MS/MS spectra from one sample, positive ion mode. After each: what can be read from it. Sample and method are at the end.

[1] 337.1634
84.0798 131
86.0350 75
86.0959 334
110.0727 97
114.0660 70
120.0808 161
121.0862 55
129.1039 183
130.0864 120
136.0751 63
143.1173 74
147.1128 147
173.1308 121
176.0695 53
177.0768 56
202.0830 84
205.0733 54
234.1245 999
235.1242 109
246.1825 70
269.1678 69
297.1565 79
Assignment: Likely metal adduct ion. tR 3.2 min.

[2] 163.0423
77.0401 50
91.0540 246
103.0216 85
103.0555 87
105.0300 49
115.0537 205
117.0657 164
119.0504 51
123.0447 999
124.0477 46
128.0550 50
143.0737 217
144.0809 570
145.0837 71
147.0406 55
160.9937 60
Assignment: Small ions: 117.0657 C4H9N2O2+. No confident formula. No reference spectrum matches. tR 3.1 min.

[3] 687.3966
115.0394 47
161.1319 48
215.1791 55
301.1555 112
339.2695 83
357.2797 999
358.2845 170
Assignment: Tentative composition C35H59O13+. tR 5.5 min.
Peaks: 115.0394 C5H7O3+; 161.1319 C12H17+; 215.1791 C16H23+; 339.2695 C24H35O+; 357.2797 C24H37O2+

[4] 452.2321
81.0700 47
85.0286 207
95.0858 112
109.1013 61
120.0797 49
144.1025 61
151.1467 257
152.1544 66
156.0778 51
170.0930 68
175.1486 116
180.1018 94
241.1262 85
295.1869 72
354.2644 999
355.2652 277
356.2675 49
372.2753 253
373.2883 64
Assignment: Neutral losses: SO3 to 372.2753. Small ions: 144.1025 C7H14NO2+, 109.1013 C8H13+, 95.0858 C7H11+, 85.0286 C4H5O2+. Candidate ion formulas, none certain: C20H38NO8S+, score 0.11. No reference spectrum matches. tR 4.4 min.

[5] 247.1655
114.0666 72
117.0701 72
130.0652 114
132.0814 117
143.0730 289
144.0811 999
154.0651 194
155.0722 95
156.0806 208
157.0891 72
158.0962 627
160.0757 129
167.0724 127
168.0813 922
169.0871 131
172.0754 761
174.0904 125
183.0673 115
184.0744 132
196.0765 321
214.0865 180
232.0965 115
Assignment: Composition C11H23N2O4+; not identified further. This ion alone may not settle the call. Some main peaks are unassigned, so the spectrum may be mixed. tR 3.0 min.

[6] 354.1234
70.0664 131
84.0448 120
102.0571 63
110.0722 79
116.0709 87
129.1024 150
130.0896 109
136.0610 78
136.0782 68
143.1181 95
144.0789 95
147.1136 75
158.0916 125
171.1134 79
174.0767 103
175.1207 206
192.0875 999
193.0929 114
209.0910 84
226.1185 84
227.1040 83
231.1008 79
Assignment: Tentative composition C14H20N5O4S+. tR 2.9 min.
Peaks: 84.0448 C4H6NO+; 110.0722 C5H8N3+; 116.0709 C5H10NO2+; 129.1024 C6H13N2O+; 143.1181 C7H15N2O+; 147.1136 C6H15N2O2+; 158.0916 C6H12N3O2+; 171.1134 C8H15N2O2+; 192.0875 C8H10N5O+; 226.1185 C10H16N3O3+

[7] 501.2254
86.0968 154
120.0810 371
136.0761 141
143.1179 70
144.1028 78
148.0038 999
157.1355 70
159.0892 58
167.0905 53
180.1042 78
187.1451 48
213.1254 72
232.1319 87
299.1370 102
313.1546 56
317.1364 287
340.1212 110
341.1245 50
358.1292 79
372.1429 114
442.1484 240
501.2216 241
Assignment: Small ions: 143.1179 C7H15N2O+, 136.0761 C8H10NO+, 120.0810 C8H10N+, 86.0968 C5H12N+. No confident formula. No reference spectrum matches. tR 3.9 min.

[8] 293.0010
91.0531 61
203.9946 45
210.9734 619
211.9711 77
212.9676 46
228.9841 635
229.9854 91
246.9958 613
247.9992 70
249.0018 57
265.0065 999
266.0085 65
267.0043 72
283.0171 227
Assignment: Neutral losses: CO to 265.0065, CH2O2 to 246.9958, CH2O2 + H2O to 228.9841. Candidate ion formulas, none certain: C7H9N4O5S2+, score 0.70. The first would be C7H8N4O5S2 as [M+H]+. Assuming C7H9N4O5S2+: main product ions: 265.0065 C6H9N4O4S2+, 246.9958 C6H7N4O3S2+, 228.9841 C6H5N4O2S2+. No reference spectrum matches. tR 2.1 min.

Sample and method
Organism: Acinonyx jubatus
MS platform: maXis
Treatment: original diet (Special Beef)
Material: feces
Method: C18 positive ESI maXis
Health: unhealthy
Dataset: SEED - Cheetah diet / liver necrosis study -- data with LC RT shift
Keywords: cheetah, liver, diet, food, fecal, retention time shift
